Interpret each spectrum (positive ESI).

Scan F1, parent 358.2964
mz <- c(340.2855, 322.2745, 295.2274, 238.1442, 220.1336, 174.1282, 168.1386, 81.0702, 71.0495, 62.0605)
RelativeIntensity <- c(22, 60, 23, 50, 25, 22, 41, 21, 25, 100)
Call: Tentative composition C20H40NO4+. Observed at 9.2 min.
Peak formulas, by exact mass: 62.0605 C2H8NO+; 71.0495 C4H7O+; 81.0702 C6H9+; 168.1386 C10H18NO+; 174.1282 C12H16N+; 295.2274 C18H31O3+ loss of C2H9NO; 322.2745 C20H36NO2+ loss of 2 H2O; 340.2855 C20H38NO3+ loss of H2O

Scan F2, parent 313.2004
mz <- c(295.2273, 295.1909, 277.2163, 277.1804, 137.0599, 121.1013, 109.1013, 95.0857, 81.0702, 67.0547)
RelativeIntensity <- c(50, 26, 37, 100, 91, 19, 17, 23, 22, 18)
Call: C17H29O5+; most likely C17H28O5 as [M+H]+. No structure assigned. Observed at 9.5 min.
Peak formulas, by exact mass: 67.0547 C5H7+; 81.0702 C6H9+; 95.0857 C7H11+; 109.1013 C8H13+; 137.0599 C8H9O2+; 277.1804 C17H25O3+ loss of 2 H2O; 295.1909 C17H27O4+ loss of H2O

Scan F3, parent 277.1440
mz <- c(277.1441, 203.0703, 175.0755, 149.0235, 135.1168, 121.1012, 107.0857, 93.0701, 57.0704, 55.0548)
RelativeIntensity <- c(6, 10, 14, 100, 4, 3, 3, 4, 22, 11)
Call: C16H21O4+; most likely C16H20O4 as [M+H]+. No structure assigned. Observed at 9.6 min.
Peak formulas, by exact mass: 55.0548 C4H7+; 57.0704 C4H9+; 93.0701 C7H9+; 135.1168 C10H15+; 149.0235 C8H5O3+; 175.0755 C11H11O2+; 203.0703 C12H11O3+ loss of C4H10O; 277.1441 C16H21O4+ (precursor)

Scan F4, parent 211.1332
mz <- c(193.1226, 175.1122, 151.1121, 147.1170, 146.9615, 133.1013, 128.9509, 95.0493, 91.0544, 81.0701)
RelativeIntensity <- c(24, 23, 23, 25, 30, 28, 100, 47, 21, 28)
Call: C12H19O3+; most likely C12H18O3 as [M+H]+. No structure assigned. Observed at 9.3 min.
Peak formulas, by exact mass: 81.0701 C6H9+; 91.0544 C7H7+; 95.0493 C6H7O+; 147.1170 C11H15+ loss of CH2O2 + H2O; 151.1121 C10H15O+ loss of C2H4O2; 175.1122 C12H15O+ loss of 2 H2O; 193.1226 C12H17O2+ loss of H2O
Structure candidates for C12H18O3 [M+H]+, most likely first: 0.38 2-furan-octanoic acid, O=C(O)CCCCCCCc1ccco1; 0.62 other

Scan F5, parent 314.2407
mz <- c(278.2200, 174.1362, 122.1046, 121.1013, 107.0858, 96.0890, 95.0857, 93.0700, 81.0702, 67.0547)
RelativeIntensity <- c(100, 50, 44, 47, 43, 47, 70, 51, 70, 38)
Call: Ion formula C18H33O4+; adduct and structure open. What was isolated is the M+1 isotope of that ion. Observed at 9.8 min.

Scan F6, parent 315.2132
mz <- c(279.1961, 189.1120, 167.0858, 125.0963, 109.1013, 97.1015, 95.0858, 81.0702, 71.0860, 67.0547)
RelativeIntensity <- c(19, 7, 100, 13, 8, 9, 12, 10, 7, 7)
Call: Low-mass fragments fit 109.1013 C8H13+, 97.1015 C7H13+, 95.0858 C7H11+, 81.0702 C6H9+, 71.0860 C5H11+, 67.0547 C5H7+. Observed at 9.3 min.

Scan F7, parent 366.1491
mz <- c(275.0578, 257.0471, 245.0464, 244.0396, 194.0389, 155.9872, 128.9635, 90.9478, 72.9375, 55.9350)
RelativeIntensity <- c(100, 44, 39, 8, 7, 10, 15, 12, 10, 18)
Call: Reads as iron adduct ion (FeC18H30O4+). Observed at 9.9 min.

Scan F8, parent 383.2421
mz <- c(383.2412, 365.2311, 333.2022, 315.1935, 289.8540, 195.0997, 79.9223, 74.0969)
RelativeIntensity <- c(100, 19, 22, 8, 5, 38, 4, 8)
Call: Precursor loses H2O to 365.2311. Low-mass fragments fit 74.0969 C4H12N+. Observed at 9.3 min.

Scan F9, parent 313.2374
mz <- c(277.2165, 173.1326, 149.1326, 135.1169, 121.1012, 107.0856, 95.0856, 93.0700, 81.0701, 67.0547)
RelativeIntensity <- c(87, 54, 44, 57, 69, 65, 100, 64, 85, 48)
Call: A weak lead: FA 18:1;O3, C18H34O5, [M+H-H2O]+. Observed at 9.8 min.
Peak formulas, by exact mass: 67.0547 C5H7+; 81.0701 C6H9+; 93.0700 C7H9+; 95.0856 C7H11+; 107.0856 C8H11+; 135.1169 C10H15+; 149.1326 C11H17+; 277.2165 C18H29O2+ loss of 2 H2O

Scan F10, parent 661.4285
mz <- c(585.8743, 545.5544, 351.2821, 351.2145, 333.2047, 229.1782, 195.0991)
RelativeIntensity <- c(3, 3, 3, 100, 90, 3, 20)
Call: Tentative formulas, best first: C36H62NaO9+, score 0.38. Observed at 9.7 min.

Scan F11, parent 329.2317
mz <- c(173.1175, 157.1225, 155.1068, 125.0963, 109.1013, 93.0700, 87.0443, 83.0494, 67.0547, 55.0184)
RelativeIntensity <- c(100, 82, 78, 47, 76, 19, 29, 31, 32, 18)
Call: C18H33O5+; most likely C18H32O5 as [M+H]+. No structure assigned. Observed at 9.4 min.
Peak formulas, by exact mass: 55.0184 C3H3O+; 67.0547 C5H7+; 83.0494 C5H7O+; 87.0443 C4H7O2+; 93.0700 C7H9+; 109.1013 C8H13+; 125.0963 C8H13O+; 155.1068 C9H15O2+; 157.1225 C9H17O2+; 173.1175 C9H17O3+

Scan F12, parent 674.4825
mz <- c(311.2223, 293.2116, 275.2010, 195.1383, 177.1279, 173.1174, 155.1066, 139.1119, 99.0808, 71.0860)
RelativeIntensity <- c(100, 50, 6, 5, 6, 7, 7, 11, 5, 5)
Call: Tentative composition C36H68NO10+. Observed at 9.8 min.
Peak formulas, by exact mass: 71.0860 C5H11+; 99.0808 C6H11O+; 139.1119 C9H15O+; 155.1066 C9H15O2+; 173.1174 C9H17O3+; 177.1279 C12H17O+; 195.1383 C12H19O2+; 275.2010 C18H27O2+; 293.2116 C18H29O3+; 311.2223 C18H31O4+

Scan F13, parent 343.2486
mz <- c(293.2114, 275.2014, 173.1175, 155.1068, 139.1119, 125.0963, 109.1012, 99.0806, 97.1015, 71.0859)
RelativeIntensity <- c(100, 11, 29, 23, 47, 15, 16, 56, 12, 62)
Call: C19H35O5+; most likely C19H34O5 as [M+H]+. No structure assigned. This scan alone may not settle the call. Observed at 9.3 min.
Peak formulas, by exact mass: 71.0859 C5H11+; 97.1015 C7H13+; 99.0806 C6H11O+; 109.1012 C8H13+; 125.0963 C8H13O+; 139.1119 C9H15O+; 155.1068 C9H15O2+; 173.1175 C9H17O3+; 275.2014 C18H27O2+ loss of CH8O3; 293.2114 C18H29O3+ loss of CH6O2

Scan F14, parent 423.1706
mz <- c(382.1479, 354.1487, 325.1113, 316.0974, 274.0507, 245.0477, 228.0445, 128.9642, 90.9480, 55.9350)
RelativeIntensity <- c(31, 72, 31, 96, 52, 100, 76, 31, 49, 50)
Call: Reads as iron adduct ion (FeC17H36N2O4Cl+). Observed at 9.8 min.

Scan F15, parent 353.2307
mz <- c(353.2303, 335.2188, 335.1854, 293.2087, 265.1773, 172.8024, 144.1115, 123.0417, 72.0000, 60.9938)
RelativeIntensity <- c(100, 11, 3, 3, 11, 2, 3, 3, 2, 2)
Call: C18H34NaO5+; most likely C18H34O5 as [M+Na]+. No structure assigned. This scan alone may not settle the call. Observed at 9.3 min.
Peak formulas, by exact mass: 123.0417 C5H8NaO2+; 265.1773 C14H26NaO3+ loss of C4H8O2; 293.2087 C16H30NaO3+ loss of C2H4O2; 335.2188 C18H32NaO4+ loss of H2O; 353.2303 C18H34NaO5+ (precursor)

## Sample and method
MS platform: Q Exactive
Study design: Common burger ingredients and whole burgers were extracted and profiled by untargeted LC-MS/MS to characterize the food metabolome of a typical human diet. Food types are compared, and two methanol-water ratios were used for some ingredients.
This injection: extract: methanol-water 4:1; material: Tomato; method: reverse phase C18, positive ESI, Q Exactive
Dataset: Burger ingredients common human diet
